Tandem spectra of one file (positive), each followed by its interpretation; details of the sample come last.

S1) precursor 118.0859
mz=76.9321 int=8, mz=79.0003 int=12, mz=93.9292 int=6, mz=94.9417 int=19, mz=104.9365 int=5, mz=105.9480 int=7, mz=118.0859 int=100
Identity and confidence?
Best ion formula, uncertain: C5H12NO2+. tR 6.3 min.

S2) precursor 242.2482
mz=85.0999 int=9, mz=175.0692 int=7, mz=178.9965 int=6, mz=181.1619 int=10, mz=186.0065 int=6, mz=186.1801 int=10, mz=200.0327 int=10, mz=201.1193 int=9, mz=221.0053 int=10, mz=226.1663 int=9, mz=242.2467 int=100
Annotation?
Best ion formula, uncertain: C15H32NO+. This scan alone may not settle the call. tR 6.0 min.

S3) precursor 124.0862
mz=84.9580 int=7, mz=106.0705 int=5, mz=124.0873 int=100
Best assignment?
Best ion formula, uncertain: C6H10N3+. This scan alone may not settle the call. tR 5.4 min.

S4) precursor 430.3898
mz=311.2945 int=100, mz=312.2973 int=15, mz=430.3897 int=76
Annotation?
[M]+ of C25H52NO4; a weak lead is bis(2-hydroxyethyl)-methyl-(2-octadecanoyloxyethyl)azanium, CCCCCCCCCCCCCCCCCC(=O)OCC[N+](C)(CCO)CCO or something close to it. (p = 0.62). tR 5.4 min.
Assigned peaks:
m/z 430.3897 C25H52NO4+ (precursor)
m/z 311.2945 C20H39O2+
Chance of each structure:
bis(2-hydroxyethyl)-methyl-(2-octadecanoyloxyethyl)azanium, CCCCCCCCCCCCCCCCCC(=O)OCC[N+](C)(CCO)CCO as [M]+ (0.62)
2-(2-prop-2-enoxyethoxy)ethyl octadecanoate, C=CCOCCOCCOC(=O)CCCCCCCCCCCCCCCCC as [M+NH4]+ (0.04)
2-[2-[2-(methylamino)ethoxy]ethoxy]ethyl octadecanoate, CCCCCCCCCCCCCCCCCC(=O)OCCOCCOCCNC as [M+H]+ (0.03)
other (0.31)

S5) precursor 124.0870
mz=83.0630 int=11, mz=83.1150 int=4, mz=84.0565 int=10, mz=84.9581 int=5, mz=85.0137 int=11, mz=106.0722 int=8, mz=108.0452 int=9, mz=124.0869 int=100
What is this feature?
Best ion formula, uncertain: C6H10N3+. tR 5.8 min.

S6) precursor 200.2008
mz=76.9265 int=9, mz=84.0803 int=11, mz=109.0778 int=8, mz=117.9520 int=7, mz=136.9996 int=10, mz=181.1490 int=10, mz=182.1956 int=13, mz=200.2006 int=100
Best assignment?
C12H26NO+; most likely C12H25NO as [M+H]+. No structure assigned. tR 5.5 min.

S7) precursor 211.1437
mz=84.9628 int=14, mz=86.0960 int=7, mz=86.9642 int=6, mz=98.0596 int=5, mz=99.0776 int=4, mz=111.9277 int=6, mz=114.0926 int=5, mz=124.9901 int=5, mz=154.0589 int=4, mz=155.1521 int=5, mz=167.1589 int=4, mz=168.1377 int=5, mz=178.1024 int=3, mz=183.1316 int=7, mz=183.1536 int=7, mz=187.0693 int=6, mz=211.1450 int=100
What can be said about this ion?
Best ion formula, uncertain: C11H19N2O2+. tR 5.3 min.

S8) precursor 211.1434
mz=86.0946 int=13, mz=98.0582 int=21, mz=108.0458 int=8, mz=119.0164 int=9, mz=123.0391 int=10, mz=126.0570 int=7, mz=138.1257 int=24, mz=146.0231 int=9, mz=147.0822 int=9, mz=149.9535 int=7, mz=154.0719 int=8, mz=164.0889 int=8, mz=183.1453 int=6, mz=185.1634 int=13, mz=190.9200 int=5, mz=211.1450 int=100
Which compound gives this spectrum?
The ion is C11H19N2O2+. This scan alone may not settle the call. tR 6.0 min.

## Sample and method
Organism listed for the study: Homo sapiens
Instrument: maXis
Study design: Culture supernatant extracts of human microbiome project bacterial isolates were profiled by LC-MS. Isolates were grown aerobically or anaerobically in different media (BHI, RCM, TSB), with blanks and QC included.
Strain: Lactobacillus iners LEAF 3008A-a
Material: culture supernatant
Setting: aerobic
Method: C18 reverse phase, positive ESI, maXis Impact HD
Medium: reinforced clostridial medium
Extract: SPE, 100% methanol elution
Data set: HMP cultures full set
Keywords: bacteria, cultures, gut
Repository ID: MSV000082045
